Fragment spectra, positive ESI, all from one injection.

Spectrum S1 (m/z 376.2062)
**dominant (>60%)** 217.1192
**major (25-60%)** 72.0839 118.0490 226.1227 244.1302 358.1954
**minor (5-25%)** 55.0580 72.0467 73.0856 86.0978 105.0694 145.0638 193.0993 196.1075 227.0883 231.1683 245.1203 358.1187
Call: Ion formula probably C16H30N3O7+. Confidence 0.57. Retention 6.5 min.
Peak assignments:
  105.0694 C8H9+
  118.0490 C4H8NO3+
  196.1075 C9H14N3O2+
  217.1192 C9H17N2O4+
  226.1227 C15H16NO+
  227.0883 C6H15N2O7+
  244.1302 C10H18N3O4+
  358.1954 C16H28N3O6+ (H2O lost)

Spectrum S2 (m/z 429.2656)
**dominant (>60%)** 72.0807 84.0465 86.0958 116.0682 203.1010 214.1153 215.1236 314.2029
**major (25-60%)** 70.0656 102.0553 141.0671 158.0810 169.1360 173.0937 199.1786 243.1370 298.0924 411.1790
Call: Small ions: 102.0553 C4H8NO2+, 86.0958 C5H12N+, 72.0807 C4H10N+, 70.0656 C4H8N+. No confident formula. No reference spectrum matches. Retention 6.5 min.

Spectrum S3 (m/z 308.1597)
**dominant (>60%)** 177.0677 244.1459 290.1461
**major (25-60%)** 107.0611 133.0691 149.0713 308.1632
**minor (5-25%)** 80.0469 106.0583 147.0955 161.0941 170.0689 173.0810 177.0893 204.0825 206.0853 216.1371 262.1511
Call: Precursor loses CH2O2 + H2O to 244.1459. No confident formula. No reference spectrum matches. Retention 6.5 min.

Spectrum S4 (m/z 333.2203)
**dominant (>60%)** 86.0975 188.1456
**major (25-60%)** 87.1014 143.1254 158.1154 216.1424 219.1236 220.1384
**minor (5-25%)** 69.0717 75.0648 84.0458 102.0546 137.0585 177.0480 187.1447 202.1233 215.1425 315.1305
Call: Small ions: 102.0546 C4H8NO2+, 86.0975 C5H12N+. No confident formula. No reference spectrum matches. Retention 6.5 min.

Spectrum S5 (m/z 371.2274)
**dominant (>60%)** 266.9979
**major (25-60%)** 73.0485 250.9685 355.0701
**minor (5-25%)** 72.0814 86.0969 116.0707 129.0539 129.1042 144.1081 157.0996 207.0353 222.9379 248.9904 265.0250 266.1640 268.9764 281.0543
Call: Small ions: 116.0707 C5H10NO2+, 86.0969 C5H12N+, 72.0814 C4H10N+. No confident formula. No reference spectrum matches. Retention 6.5 min.

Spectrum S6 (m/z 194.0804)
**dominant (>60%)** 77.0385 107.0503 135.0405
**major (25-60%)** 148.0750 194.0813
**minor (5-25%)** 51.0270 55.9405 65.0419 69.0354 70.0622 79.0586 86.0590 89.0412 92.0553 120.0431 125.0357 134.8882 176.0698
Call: Likely formula C10H11NO3 ([M+H]+, ion C10H12NO3+). Retention 6.5 min.

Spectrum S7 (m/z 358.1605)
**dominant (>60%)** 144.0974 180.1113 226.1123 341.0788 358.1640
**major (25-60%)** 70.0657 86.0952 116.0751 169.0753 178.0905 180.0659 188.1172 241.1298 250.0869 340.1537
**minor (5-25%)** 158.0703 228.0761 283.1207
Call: Ion formula probably C15H24N3O7+. The call may need more than this one scan. Retention 6.5 min.

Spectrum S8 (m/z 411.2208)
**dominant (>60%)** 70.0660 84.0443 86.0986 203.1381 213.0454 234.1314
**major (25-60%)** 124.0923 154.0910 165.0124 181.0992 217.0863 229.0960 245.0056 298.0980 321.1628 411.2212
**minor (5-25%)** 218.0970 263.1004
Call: Ion formula probably C19H31N4O6+. A better scan would help confirm this. Confidence 0.90. Retention 6.5 min.
Peak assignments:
  70.0660 C4H8N+
  84.0443 C4H6NO+
  203.1381 C9H19N2O3+
  217.0863 C13H13O3+
  218.0970 C16H12N+
  229.0960 C10H15NO5+•
  263.1004 C8H15N4O6+
  411.2212 precursor

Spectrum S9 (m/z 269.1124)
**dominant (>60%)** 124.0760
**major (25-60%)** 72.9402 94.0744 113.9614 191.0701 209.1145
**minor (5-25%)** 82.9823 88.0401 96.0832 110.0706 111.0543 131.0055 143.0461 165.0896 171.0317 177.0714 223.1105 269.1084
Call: Ion formula probably C12H17N2O5+. Retention 6.5 min.

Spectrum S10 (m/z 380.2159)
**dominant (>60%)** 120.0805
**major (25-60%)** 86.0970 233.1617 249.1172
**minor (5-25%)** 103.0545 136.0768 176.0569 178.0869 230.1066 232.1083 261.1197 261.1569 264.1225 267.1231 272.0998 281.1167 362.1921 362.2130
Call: Ion formula probably C19H30N3O5+. Confidence 0.58. Retention 6.5 min.
Ranked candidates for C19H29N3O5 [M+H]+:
  Leu-Phe-Thr, CC(C)CC(N)C(=O)NC(Cc1ccccc1)C(=O)NC(C(=O)O)C(C)O 14%
  Phe-Ile-Thr, CCC(C)C(NC(=O)C(N)Cc1ccccc1)C(=O)NC(C(=O)O)C(C)O 7%
  Phe-Thr-Ile, CCC(C)C(NC(=O)C(NC(=O)C(N)Cc1ccccc1)C(C)O)C(=O)O 6%
  Ile-Phe-Thr, CCC(C)C(N)C(=O)NC(Cc1ccccc1)C(=O)NC(C(=O)O)C(C)O 5%
  Phe-Thr-Leu, CC(C)CC(NC(=O)C(NC(=O)C(N)Cc1ccccc1)C(C)O)C(=O)O 4%
  other 64%
Peak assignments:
  86.0970 C5H12N+
  103.0545 C8H7+
  120.0805 C8H10N+
  136.0768 C8H10NO+
  178.0869 C10H12NO2+
  232.1083 C12H14N3O2+
  264.1225 C14H18NO4+
  267.1231 C14H19O5+

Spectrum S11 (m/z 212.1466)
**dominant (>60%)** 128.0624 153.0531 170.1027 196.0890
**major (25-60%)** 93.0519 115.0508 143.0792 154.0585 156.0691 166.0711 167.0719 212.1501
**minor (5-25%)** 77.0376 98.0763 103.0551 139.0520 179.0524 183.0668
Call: No confident formula. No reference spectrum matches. Retention 6.5 min.

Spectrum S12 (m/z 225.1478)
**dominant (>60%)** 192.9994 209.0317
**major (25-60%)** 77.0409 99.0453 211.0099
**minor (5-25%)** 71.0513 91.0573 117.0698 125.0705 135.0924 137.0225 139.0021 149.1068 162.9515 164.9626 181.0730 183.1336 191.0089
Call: Ion formula probably C13H21O3+. Much of the strong signal is not assigned to this ion. Retention 6.5 min.

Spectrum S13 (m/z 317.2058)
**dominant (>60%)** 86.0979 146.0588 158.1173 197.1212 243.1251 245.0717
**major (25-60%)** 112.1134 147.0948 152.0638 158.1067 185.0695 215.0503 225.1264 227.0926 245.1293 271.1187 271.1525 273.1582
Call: Ion formula probably C15H29N2O5+. The call may need more than this one scan. Retention 6.5 min.

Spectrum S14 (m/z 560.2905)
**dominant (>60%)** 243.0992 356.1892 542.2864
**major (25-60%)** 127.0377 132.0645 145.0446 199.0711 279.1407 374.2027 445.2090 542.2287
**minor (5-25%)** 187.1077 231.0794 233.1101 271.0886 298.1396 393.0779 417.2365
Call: Small ions: 132.0645 C5H10NO3+. No confident formula. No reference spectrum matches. Retention 6.5 min.

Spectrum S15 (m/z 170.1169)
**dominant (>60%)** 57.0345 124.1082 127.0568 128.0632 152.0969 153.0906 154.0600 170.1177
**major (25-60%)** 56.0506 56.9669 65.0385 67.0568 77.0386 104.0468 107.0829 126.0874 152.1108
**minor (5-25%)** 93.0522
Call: Likely formula C9H15NO2 ([M+H]+, ion C9H16NO2+). Retention 6.6 min.

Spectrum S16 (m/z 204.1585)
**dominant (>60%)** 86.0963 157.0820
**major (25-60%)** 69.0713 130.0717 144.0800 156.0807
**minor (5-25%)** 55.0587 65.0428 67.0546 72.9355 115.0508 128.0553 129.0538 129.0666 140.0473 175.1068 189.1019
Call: Likely formula C10H21NO3 ([M+H]+, ion C10H22NO3+). Much of the strong signal is not assigned to this ion. Retention 6.6 min.

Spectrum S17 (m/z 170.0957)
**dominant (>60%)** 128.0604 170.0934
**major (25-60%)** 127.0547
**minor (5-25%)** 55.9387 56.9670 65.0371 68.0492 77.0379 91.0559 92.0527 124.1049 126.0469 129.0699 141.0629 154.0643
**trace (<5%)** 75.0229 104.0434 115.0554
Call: Small ions: 129.0699 C10H9+, 127.0547 C10H7+, 115.0554 C9H7+. No confident formula. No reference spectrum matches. Retention 6.6 min.

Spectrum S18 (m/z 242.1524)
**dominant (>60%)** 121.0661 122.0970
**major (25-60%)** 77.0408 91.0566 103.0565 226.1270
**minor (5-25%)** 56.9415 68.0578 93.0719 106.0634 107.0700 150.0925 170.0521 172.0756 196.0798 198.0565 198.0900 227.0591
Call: Ion formula C16H20NO+; adduct and structure open. Retention 6.6 min.

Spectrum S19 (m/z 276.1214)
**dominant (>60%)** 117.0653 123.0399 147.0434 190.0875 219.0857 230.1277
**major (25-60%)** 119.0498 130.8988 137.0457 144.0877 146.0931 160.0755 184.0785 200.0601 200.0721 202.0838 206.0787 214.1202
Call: Small ions: 117.0653 C4H9N2O2+. No confident formula. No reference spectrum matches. Retention 6.6 min.

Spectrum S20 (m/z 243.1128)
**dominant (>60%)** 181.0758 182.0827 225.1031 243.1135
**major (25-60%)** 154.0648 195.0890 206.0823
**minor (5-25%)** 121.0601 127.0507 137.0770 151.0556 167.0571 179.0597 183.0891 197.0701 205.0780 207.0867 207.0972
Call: Ion formula probably C14H15N2O2+. A better scan would help confirm this. Confidence 0.62. Retention 6.6 min.
Peak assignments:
  127.0507 C5H7N2O2+
  154.0648 C11H8N+ (C3H7NO2 lost)
  179.0597 C12H7N2+ (C2H8O2 lost)
  181.0758 C12H9N2+ (C2H6O2 lost)
  182.0827 C12H10N2+•
  197.0701 C12H9N2O+ (C2H6O lost)
  225.1031 C14H13N2O+ (H2O lost)
  243.1135 precursor

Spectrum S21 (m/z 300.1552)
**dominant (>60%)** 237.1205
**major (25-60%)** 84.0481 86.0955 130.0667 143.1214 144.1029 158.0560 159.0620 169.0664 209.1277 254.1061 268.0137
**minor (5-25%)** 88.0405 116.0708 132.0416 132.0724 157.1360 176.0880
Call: Ion formula probably C13H22N3O5+. The call may need more than this one scan. Retention 6.6 min.

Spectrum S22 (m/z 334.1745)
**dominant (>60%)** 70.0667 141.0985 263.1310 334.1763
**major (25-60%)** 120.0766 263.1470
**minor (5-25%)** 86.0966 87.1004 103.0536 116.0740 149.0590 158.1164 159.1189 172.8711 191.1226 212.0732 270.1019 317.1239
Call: Ion formula C17H24N3O4+; adduct and structure open. A better scan would help confirm this. Much of the strong signal is not assigned to this ion. Retention 6.6 min.

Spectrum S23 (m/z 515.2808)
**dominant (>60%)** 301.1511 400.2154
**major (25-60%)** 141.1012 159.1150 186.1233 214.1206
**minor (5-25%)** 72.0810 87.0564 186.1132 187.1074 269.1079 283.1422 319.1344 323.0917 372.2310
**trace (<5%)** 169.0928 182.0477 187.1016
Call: Small ions: 87.0564 C3H7N2O+, 72.0810 C4H10N+. No confident formula. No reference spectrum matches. Retention 6.7 min.

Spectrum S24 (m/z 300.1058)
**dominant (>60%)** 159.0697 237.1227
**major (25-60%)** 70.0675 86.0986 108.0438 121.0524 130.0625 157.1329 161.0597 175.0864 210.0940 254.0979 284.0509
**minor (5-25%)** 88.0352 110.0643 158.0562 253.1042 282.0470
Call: Ion formula probably C16H15N2O4+. The selected precursor is its M+1 isotope peak. Retention 6.7 min.

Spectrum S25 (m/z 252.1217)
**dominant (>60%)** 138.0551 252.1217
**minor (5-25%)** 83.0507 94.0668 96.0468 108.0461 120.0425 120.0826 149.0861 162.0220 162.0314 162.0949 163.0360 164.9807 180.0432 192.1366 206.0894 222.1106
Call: Ion formula probably C11H19NNaO4+. Another ion of the same compound would help confirm this. Confidence 0.72. Retention 6.7 min.
Peak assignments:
  120.0425 C5H7NNaO+
  138.0551 C7H8NO2+
  222.1106 C10H17NNaO3+ (CH2O lost)
  252.1217 precursor

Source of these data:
Source given for the study: vinegar
Instrument: Agilent 5977B,  TripleTOF5600
Sample metadata: material: commercial vinegar
Study: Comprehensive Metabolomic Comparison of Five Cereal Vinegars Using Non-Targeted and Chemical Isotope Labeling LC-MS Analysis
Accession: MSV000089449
